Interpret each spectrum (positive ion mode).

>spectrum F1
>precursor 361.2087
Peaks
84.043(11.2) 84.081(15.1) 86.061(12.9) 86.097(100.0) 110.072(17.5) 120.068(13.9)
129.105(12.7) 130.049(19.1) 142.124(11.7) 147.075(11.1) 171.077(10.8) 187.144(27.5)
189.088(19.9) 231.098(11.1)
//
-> Ion formula probably C15H29N4O6+. Another ion of the same compound would help confirm this. Eluted at 1.3 min.
Peaks: 231.098: C9H15N2O5+; 189.088: C7H13N2O4+; 187.144: C9H19N2O2+; 171.077: C7H11N2O3+; 147.075: C5H11N2O3+; 130.049: C5H8NO3+; 120.068: C7H8N2+•; 110.072: C5H8N3+; 86.097: C5H12N+; 84.081: C5H10N+

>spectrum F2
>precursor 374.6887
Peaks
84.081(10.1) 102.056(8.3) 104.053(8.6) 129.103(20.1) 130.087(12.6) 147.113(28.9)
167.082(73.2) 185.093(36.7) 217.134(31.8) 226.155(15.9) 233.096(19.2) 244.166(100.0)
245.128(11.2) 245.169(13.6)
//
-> Small ions: 130.087 C6H12NO2+, 102.056 C4H8NO2+, 84.081 C5H10N+. Eluted at 2.4 min.

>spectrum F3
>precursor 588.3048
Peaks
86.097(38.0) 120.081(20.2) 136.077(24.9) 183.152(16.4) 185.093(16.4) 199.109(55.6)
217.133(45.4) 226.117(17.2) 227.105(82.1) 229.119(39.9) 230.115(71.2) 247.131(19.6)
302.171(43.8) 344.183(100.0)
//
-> C29H42N5O8+; most likely C29H41N5O8 as [M+H]+. No structure assigned. Likely class: Polypeptides. Eluted at 2.7 min.
Peaks: 302.171: C13H24N3O5+; 247.131: C13H17N3O2+•; 229.119: C10H17N2O4+; 217.133: C13H17N2O+; 199.109: C9H15N2O3+; 120.081: C8H10N+; 86.097: C5H12N+
Structure candidates for C29H41N5O8 [M+H]+, most likely first: CC(C)C(NC(=O)C(CCC(=O)O)NC(=O)C1CCCN1C(=O)C(Cc1ccccc1)NC(=O)C1CCCN1)C(=O)O (in silico): 18%; CC(C)C(NC(=O)C(CCC(=O)O)NC(=O)C1CCCN1C(=O)C1CCCN1C(=O)C(N)Cc1ccccc1)C(=O)O (in silico): 3%; none of these: 79%

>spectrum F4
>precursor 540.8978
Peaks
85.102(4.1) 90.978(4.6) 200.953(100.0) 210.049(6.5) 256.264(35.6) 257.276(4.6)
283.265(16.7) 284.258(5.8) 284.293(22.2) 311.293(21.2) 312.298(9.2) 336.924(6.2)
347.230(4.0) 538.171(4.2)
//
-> Likely inorganic or metal-containing ion. A better scan would help confirm this. Eluted at 6.9 min.

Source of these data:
Source: Cutibacterium acnes
Acquired on: maXis
Preparation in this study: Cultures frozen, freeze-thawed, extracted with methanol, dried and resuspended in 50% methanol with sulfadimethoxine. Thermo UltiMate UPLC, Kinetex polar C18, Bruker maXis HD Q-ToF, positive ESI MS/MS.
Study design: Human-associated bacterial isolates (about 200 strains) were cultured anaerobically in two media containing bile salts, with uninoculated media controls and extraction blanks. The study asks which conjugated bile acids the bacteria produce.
Extract: methanol
Material: bacterial culture
Time: 72 h anaerobic incubation
Medium: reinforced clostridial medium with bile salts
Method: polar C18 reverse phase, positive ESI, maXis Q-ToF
Strain: Propionibacterium acnes HL013PA2
Title: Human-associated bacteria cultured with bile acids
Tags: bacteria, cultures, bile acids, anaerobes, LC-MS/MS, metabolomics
